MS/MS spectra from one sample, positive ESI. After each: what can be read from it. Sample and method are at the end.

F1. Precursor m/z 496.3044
86.097 ... 12 "C5H12N+" | 104.107 ... 20 "C5H14NO+" | 125.000 ... 4 "C2H6O4P+" | 184.073 ... 100 "C5H15NO4P+" | 398.342 ... 31 | 478.293 ... 4 "C23H45NO7P+ (H2O lost)"
-> Likely the lipid PC 15:0 (C23H46NO8P, [M+H]+). This scan alone may not settle the call. Retention time: 3.2 min.

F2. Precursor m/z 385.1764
57.034 ... 5 "C3H5O+" | 59.050 ... 61 "C3H7O+" | 69.070 ... 3 "C5H9+" | 81.070 ... 4 "C6H9+" | 83.086 ... 3 "C6H11+" | 86.097 ... 3 | 93.070 ... 4 "C7H9+" | 95.086 ... 5 "C7H11+" | 99.081 ... 3 "C6H11O+" | 105.070 ... 5 "C8H9+" | 107.085 ... 3 "C8H11+" | 109.101 ... 3 "C8H13+" | 117.091 ... 24 "C6H13O2+" | 126.092 ... 4 | 175.133 ... 6 "C9H19O3+" | 180.102 ... 11 | 255.114 ... 9 "C15H20KO+" | 260.128 ... 6 | 331.190 ... 4 "C20H27O4+ (CH3K lost)" | 367.167 ... 5 "C21H28KO3+ (H2O lost)" | 367.268 ... 4 | 385.177 ... 100 "precursor"
-> Ion formula probably C21H30KO4+. Retention time: 3.2 min.

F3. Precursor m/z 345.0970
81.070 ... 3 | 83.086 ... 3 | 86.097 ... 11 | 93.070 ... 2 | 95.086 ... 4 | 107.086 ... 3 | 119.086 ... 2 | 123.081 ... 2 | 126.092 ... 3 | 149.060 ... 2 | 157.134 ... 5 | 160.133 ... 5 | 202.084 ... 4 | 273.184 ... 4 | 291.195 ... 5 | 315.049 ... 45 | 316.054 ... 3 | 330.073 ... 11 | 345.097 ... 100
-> By mass alone: 107.086 C8H11+, 95.086 C7H11+, 86.097 C5H12N+, 83.086 C6H11+, 81.070 C6H9+. No formula scored well. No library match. Retention time: 3.1 min.

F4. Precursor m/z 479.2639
69.070 ... 12 "C5H9+" | 71.049 ... 33 "C4H7O+" | 99.044 ... 100 "C5H7O2+" | 119.086 ... 11 "C9H11+" | 133.101 ... 12 "C10H13+" | 145.101 ... 10 "C11H13+" | 147.117 ... 12 "C11H15+" | 159.117 ... 14 "C12H15+" | 171.117 ... 13 "C13H15+" | 183.117 ... 16 "C14H15+" | 187.112 ... 11 "C13H15O+" | 187.148 ... 17 "C14H19+" | 205.123 ... 19 "C13H17O2+" | 207.138 ... 13 "C13H19O2+" | 225.128 ... 10 "C16H17O+" | 229.159 ... 20 "C16H21O+" | 247.169 ... 82 "C16H23O2+" | 379.227 ... 13 "C25H31O3+" | 407.222 ... 36 "C26H31O4+ (H8O4 lost)" | 425.233 ... 33 "C26H33O5+ (3 H2O lost)" | 461.253 ... 21 "C26H37O7+ (H2O lost)" | 479.263 ... 18 "precursor"
-> C26H39O8+; most likely C26H38O8 as [M+H]+. No structure assigned. Retention time: 3.4 min.

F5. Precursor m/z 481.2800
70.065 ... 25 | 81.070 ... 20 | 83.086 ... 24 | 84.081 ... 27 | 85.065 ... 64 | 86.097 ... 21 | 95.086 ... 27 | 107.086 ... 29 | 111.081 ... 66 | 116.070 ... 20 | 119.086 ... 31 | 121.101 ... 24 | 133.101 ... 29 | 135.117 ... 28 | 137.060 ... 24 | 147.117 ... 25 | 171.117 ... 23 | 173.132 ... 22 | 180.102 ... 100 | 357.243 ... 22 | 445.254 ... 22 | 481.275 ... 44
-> By mass alone: 173.132 C13H17+, 171.117 C13H15+, 147.117 C11H15+, 135.117 C10H15+, 133.101 C10H13+, 119.086 C9H11+, 116.070 C5H10NO2+, 107.086 C8H11+, 95.086 C7H11+, 86.097 C5H12N+, 84.081 C5H10N+, 83.086 C6H11+, 81.070 C6H9+, 70.065 C4H8N+. No formula scored well. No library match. Retention time: 3.1 min.

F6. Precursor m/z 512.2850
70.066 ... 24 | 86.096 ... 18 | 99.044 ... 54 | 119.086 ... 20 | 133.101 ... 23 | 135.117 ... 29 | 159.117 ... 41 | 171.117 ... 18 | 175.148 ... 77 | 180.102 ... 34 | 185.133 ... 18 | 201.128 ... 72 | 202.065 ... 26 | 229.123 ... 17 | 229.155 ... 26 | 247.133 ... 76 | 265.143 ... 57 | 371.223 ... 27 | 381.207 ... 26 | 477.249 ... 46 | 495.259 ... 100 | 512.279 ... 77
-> Precursor loses NH3 to 495.259, H2O + NH3 to 477.249. Candidate ion formulas, none certain: C26H42NO9+ 0.68. Assuming C26H42NO9+: fragments: 495.259 C26H39O9+, 477.249 C26H37O8+, 381.207 C24H29O4+, 371.223 C23H31O4+, 265.143 C15H21O4+, 247.133 C15H19O3+, 229.123 C15H17O2+, 202.065 C15H8N+, 201.128 C14H17O+, 185.133 C14H17+, 180.102 C10H14NO2+, 175.148 C13H19+, 171.117 C13H15+, 159.117 C12H15+, 135.117 C10H15+, 133.101 C10H13+, 119.086 C9H11+, 99.044 C5H7O2+. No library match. Retention time: 3.1 min.

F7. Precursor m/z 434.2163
81.070 ... 14 "C6H9+" | 83.086 ... 12 "C6H11+" | 95.086 ... 13 "C7H11+" | 107.049 ... 13 "C7H7O+" | 126.091 ... 15 "C7H12NO+" | 149.060 ... 13 "C9H9O2+" | 161.096 ... 14 "C11H13O+" | 163.076 ... 28 "C10H11O2+" | 167.070 ... 63 "C9H11O3+" | 168.102 ... 16 "C9H14NO2+" | 177.055 ... 21 "C10H9O3+" | 180.078 ... 12 "C10H12O3+•" | 180.102 ... 52 "C10H14NO2+" | 189.091 ... 100 "C12H13O2+" | 191.070 ... 32 "C11H11O3+" | 192.078 ... 19 "C11H12O3+•" | 209.081 ... 28 "C11H13O4+" | 219.102 ... 15 "C13H15O3+" | 259.085 ... 25 "C14H13NO4+•" | 277.095 ... 13 "C14H15NO5+•" | 290.103 ... 12 "C15H16NO5+" | 416.249 ... 27
-> Ion formula probably C23H32NO7+. Retention time: 3.2 min.
Structure candidates for C23H28O7 [M+NH4]+, most likely first: Epimagnolin A, COc1ccc(C2OCC3C(c4cc(OC)c(OC)c(OC)c4)OCC23)cc1OC (13%) | not listed (87%)

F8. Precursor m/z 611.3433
55.055 ... 8 "C4H7+" | 70.066 ... 12 "C4H8N+" | 83.086 ... 16 "C6H11+" | 86.097 ... 10 "C5H12N+" | 89.060 ... 8 | 124.076 ... 14 "C7H10NO+" | 126.091 ... 18 "C7H12NO+" | 152.071 ... 7 "C8H10NO2+" | 166.086 ... 31 "C9H12NO2+" | 178.087 ... 7 "C10H12NO2+" | 180.102 ... 55 "C10H14NO2+" | 303.170 ... 14 "C17H23N2O3+" | 343.165 ... 32 "C19H23N2O4+" | 344.175 ... 15 "C22H22N3O+" | 345.181 ... 100 "C19H25N2O4+" | 346.183 ... 7 | 408.228 ... 6 "C24H30N3O3+" | 468.250 ... 55 | 470.266 ... 30 | 486.260 ... 46 "C26H36N3O6+" | 593.333 ... 26 "C33H45N4O6+ (H2O lost)" | 611.344 ... 85 "precursor"
-> C33H47N4O7+; most likely C33H46N4O7 as [M+H]+. No structure assigned. Class: Tetrapyrroles and derivatives. Retention time: 3.0 min.

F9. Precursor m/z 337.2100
55.055 ... 5 "C4H7+" | 81.070 ... 9 "C6H9+" | 83.086 ... 9 "C6H11+" | 93.070 ... 5 "C7H9+" | 95.086 ... 7 "C7H11+" | 109.101 ... 6 "C8H13+" | 110.060 ... 5 "C6H8NO+" | 122.096 ... 17 "C8H12N+" | 126.091 ... 14 "C7H12NO+" | 134.096 ... 16 "C9H12N+" | 152.107 ... 46 "C9H14NO+" | 176.107 ... 10 "C11H14NO+" | 182.118 ... 19 "C10H16NO2+" | 194.118 ... 100 "C11H16NO2+" | 195.121 ... 6 | 210.113 ... 13 "C11H16NO3+" | 211.116 ... 15 | 212.129 ... 77 "C11H18NO3+" | 220.079 ... 15 | 247.181 ... 7 "C15H23N2O+ (C3H6O3 lost)" | 319.152 ... 5 | 319.198 ... 13
-> C18H29N2O4+; most likely C18H28N2O4 as [M+H]+. No structure assigned. Retention time: 3.2 min.

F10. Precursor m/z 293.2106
67.055 ... 21 "C5H7+" | 81.070 ... 26 "C6H9+" | 91.054 ... 15 "C7H7+" | 93.070 ... 25 "C7H9+" | 95.049 ... 17 "C6H7O+" | 95.086 ... 45 "C7H11+" | 105.070 ... 16 "C8H9+" | 107.086 ... 24 "C8H11+" | 108.081 ... 33 | 109.101 ... 25 "C8H13+" | 119.086 ... 26 "C9H11+" | 132.048 ... 21 | 133.101 ... 18 "C10H13+" | 137.096 ... 18 "C9H13O+" | 145.101 ... 17 "C11H13+" | 147.117 ... 16 "C11H15+" | 149.096 ... 14 "C10H13O+" | 151.112 ... 47 "C10H15O+" | 160.079 ... 29 | 168.102 ... 100 | 275.200 ... 41 "C18H27O2+ (H2O lost)" | 293.210 ... 24 "precursor"
-> Composition C18H29O3+; not identified further. Class: Fatty Acyls. Retention time: 3.2 min.

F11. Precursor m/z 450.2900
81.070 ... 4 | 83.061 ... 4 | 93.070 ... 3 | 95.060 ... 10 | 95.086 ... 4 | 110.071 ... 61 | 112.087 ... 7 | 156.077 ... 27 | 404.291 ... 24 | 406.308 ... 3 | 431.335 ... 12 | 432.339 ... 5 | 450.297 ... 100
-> By mass alone: 95.086 C7H11+, 95.060 C5H7N2+, 93.070 C7H9+, 83.061 C4H7N2+, 81.070 C6H9+. No formula scored well. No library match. Retention time: 3.3 min.

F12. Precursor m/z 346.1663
60.045 ... 100 "C2H6NO+" | 103.039 ... 18 "C4H7O3+" | 142.123 ... 6 "C8H16NO+" | 156.081 ... 6 "C11H10N+" | 160.133 ... 13 "C8H18NO2+" | 163.075 ... 14 "C10H11O2+" | 168.081 ... 9 "C12H10N+" | 173.118 ... 10 "C9H17O3+" | 180.102 ... 6 "C10H14NO2+" | 211.133 ... 7 "C12H19O3+" | 215.082 ... 9 | 222.111 ... 14 "C12H16NO3+" | 238.123 ... 14 "C16H16NO+" | 250.123 ... 11 "C17H16NO+ (C2H8O4 lost)" | 256.133 ... 29 "C16H18NO2+ (C3H6O3 lost)" | 268.133 ... 33 "C17H18NO2+ (C2H6O3 lost)" | 282.148 ... 8 "C18H20NO2+ (CH2O2 + H2O lost)" | 286.143 ... 30 "C17H20NO3+ (C2H4O2 lost)" | 292.133 ... 12 "C19H18NO2+ (3 H2O lost)" | 310.143 ... 10 "C19H20NO3+ (2 H2O lost)" | 328.155 ... 5 "C19H22NO4+ (H2O lost)" | 346.165 ... 22 "precursor"
-> Ion formula probably C19H24NO5+. Retention time: 3.2 min.

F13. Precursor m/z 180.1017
56.965 ... 18 | 91.054 ... 2 "C7H7+ (C3H7NO2 lost)" | 93.070 ... 2 "C7H9+ (C3H5NO2 lost)" | 97.991 ... 8 | 105.070 ... 2 "C8H9+ (C2H5NO2 lost)" | 107.086 ... 2 "C8H11+ (C2H3NO2 lost)" | 110.096 ... 2 "C7H12N+ (C3H2O2 lost)" | 116.002 ... 8 | 119.049 ... 2 "C8H7O+ (C2H7NO lost)" | 119.086 ... 3 "C9H11+ (CH3NO2 lost)" | 120.081 ... 11 "C8H10N+ (C2H4O2 lost)" | 121.065 ... 6 "C8H9O+ (C2H5NO lost)" | 121.089 ... 8 | 121.101 ... 2 | 133.101 ... 3 | 134.096 ... 3 "C9H12N+ (CH2O2 lost)" | 136.112 ... 3 "C9H14N+ (CO2 lost)" | 137.060 ... 3 "C8H9O2+ (C2H5N lost)" | 138.091 ... 14 "C8H12NO+ (C2H2O lost)" | 147.044 ... 3 | 162.091 ... 6 "C10H12NO+ (H2O lost)" | 180.102 ... 100 "precursor"
-> Composition C10H14NO2+; not identified further. Retention time: 2.9 min.

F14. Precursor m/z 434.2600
67.055 ... 31 "C5H7+" | 81.070 ... 44 "C6H9+" | 83.086 ... 27 "C6H11+" | 93.070 ... 33 "C7H9+" | 95.086 ... 41 "C7H11+" | 107.086 ... 29 "C8H11+" | 109.101 ... 27 "C8H13+" | 120.066 ... 25 "C4H10NO3+" | 126.091 ... 26 "C7H12NO+" | 166.086 ... 73 "C9H12NO2+" | 168.102 ... 75 "C9H14NO2+" | 180.102 ... 76 "C10H14NO2+" | 193.086 ... 35 "C11H13O3+" | 206.081 ... 24 "C11H12NO3+" | 266.102 ... 80 | 267.106 ... 28 | 277.216 ... 31 "C18H29O2+" | 294.096 ... 37 | 308.113 ... 30 | 316.157 ... 29 "C15H26NO4S+" | 416.248 ... 100 "C21H38NO5S+ (H2O lost)" | 434.258 ... 44 "precursor"
-> C21H40NO6S+; most likely C21H39NO6S as [M+H]+. No structure assigned. This scan alone may not settle the call. Retention time: 3.4 min.

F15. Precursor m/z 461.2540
69.070 ... 14 "C5H9+" | 71.050 ... 35 "C4H7O+" | 81.070 ... 16 "C6H9+" | 95.086 ... 17 "C7H11+" | 99.044 ... 100 "C5H7O2+" | 107.086 ... 15 "C8H11+" | 119.086 ... 20 "C9H11+" | 133.101 ... 20 "C10H13+" | 145.101 ... 18 "C11H13+" | 147.117 ... 17 "C11H15+" | 157.102 ... 15 "C12H13+" | 159.117 ... 18 "C12H15+" | 171.117 ... 15 "C13H15+" | 180.102 ... 22 | 183.117 ... 15 "C14H15+" | 187.148 ... 16 "C14H19+" | 197.132 ... 15 "C15H17+" | 205.122 ... 16 "C13H17O2+" | 225.128 ... 14 "C16H17O+" | 229.159 ... 15 "C16H21O+" | 247.169 ... 56 "C16H23O2+" | 461.254 ... 27 "precursor"
-> C26H37O7+; most likely C26H36O7 as [M+H]+. No structure assigned. Retention time: 3.4 min.

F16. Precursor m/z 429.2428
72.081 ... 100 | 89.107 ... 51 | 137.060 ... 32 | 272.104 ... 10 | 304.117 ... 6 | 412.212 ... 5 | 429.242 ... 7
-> By mass alone: 89.107 C4H13N2+, 72.081 C4H10N+. Candidate ion formulas, none certain: C21H37N2O5S+ 0.33. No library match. Retention time: 3.2 min.

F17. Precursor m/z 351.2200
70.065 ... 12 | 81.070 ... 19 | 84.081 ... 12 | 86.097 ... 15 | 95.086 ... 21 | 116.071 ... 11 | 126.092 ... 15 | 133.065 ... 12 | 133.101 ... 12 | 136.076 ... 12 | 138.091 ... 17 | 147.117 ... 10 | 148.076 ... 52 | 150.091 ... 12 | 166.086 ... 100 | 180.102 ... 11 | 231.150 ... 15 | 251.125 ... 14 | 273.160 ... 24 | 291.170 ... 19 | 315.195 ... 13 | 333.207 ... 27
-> By mass alone: 147.117 C11H15+, 133.101 C10H13+, 116.071 C5H10NO2+, 95.086 C7H11+, 86.097 C5H12N+, 84.081 C5H10N+, 81.070 C6H9+, 70.065 C4H8N+. No formula scored well. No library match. Retention time: 3.0 min.

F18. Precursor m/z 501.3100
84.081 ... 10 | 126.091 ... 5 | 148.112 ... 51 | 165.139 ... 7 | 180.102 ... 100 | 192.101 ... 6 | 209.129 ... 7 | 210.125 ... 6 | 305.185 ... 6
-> By mass alone: 165.139 C10H17N2+, 148.112 C10H14N+, 84.081 C5H10N+. Candidate ion formulas, none certain: C32H41N2O3+ 0.17. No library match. Retention time: 3.3 min.

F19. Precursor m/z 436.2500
62.061 ... 8 "C2H8NO+" | 70.066 ... 100 "C4H8N+" | 107.049 ... 6 "C7H7O+" | 136.112 ... 31 "C9H14N+" | 167.070 ... 5 "C9H11O3+" | 180.102 ... 4 "C10H14NO2+" | 193.086 ... 21 "C11H13O3+" | 194.094 ... 5 | 211.097 ... 5 "C11H15O4+" | 272.164 ... 7 "C17H22NO2+" | 436.248 ... 95 "precursor"
-> Ion formula probably C27H34NO4+. Retention time: 3.0 min.

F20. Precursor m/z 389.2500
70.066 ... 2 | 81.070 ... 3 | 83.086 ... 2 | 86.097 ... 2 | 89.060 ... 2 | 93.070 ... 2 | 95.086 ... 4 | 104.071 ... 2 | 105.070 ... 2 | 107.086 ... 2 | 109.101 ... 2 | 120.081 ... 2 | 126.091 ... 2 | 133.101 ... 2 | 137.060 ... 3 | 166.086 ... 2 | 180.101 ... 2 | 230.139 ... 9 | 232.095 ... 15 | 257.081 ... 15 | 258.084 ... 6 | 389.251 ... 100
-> By mass alone: 133.101 C10H13+, 120.081 C8H10N+, 109.101 C8H13+, 107.086 C8H11+, 105.070 C8H9+, 104.071 C4H10NO2+, 95.086 C7H11+, 93.070 C7H9+, 89.060 C4H9O2+, 86.097 C5H12N+, 83.086 C6H11+, 81.070 C6H9+, 70.066 C4H8N+. No formula scored well. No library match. Retention time: 3.2 min.

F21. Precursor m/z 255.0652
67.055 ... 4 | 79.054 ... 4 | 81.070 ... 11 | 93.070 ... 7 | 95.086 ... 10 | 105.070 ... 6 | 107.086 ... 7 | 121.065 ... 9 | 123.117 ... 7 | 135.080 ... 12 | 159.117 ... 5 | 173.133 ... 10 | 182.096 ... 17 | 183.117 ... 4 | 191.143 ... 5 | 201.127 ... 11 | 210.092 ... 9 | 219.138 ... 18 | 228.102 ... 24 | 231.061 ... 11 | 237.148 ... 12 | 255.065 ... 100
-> By mass alone: 67.055 C5H7+. No formula scored well. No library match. Retention time: 3.2 min.

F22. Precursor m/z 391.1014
71.086 ... 3 "C5H11+" | 86.097 ... 2 | 126.091 ... 3 | 137.060 ... 4 "C8H9O2+" | 149.023 ... 23 "C8H5O3+" | 162.091 ... 3 | 168.102 ... 4 | 180.102 ... 4 | 206.080 ... 3 | 249.087 ... 15 | 266.113 ... 4 | 343.045 ... 7 "C17H11O8+ (C2H8O lost)" | 357.061 ... 4 "C18H13O8+ (CH6O lost)" | 358.068 ... 3 | 361.056 ... 61 "C17H13O9+ (C2H6 lost)" | 362.059 ... 4 | 375.071 ... 5 "C18H15O9+ (CH4 lost)" | 376.079 ... 22 "C18H16O9+•" | 391.103 ... 100 "precursor"
-> Ion formula probably C19H19O9+. Class: Flavonoids. Retention time: 3.0 min.
Structure candidates for C19H18O9 [M+H]+, most likely first: COc1cc(-c2oc3c(OC)c(O)c(OC)c(O)c3c(=O)c2OC)ccc1O (5%) | 5,3',4'-Trihydroxy-3,6,7,8-tetramethoxyflavone, COc1c(OC)c(O)c2c(=O)c(OC)c(-c3ccc(O)c(O)c3)oc2c1OC (4%) | COc1cc(-c2oc3c(OC)c(OC)c(O)c(OC)c3c(=O)c2O)ccc1O (3%) | not listed (88%)

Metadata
Sample origin: Homo sapiens
MS platform: Q Exactive
Method: C18 positive ESI, Q Exactive
Material: feces
Clinical group: healthy
Extract: ethanol-water (9:1)
Project: Amerindians UrbanizationGradient
Repository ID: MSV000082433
